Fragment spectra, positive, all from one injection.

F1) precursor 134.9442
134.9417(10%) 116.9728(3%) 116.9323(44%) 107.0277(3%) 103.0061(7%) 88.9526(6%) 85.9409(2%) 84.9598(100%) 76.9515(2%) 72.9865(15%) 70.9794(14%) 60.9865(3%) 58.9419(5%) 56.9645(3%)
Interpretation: Reads as inorganic or metal-containing ion. (p = 0.80). Retention time: 38 s.

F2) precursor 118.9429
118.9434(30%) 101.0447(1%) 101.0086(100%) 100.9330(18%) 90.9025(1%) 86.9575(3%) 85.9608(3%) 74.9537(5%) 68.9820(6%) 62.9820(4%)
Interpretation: Reads as inorganic or metal-containing ion. (p = 0.80). Retention time: 39 s.

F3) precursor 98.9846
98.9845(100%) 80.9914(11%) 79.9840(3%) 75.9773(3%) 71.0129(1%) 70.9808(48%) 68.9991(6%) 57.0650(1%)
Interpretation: Reads as inorganic or metal-containing ion. A better scan would help confirm this. (p = 0.73). Retention time: 41 s.

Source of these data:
Species: Mus musculus
Instrument: 6545 Q-TOF LC/MS
Latitude and longitude as deposited: 40.00 N, 83.02 W
Health: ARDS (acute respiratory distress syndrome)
Extract: chloroform-methanol-water (1:3:1)
Treatment: LPS, no vesicle treatment
Material: bronchoalveolar lavage fluid
Data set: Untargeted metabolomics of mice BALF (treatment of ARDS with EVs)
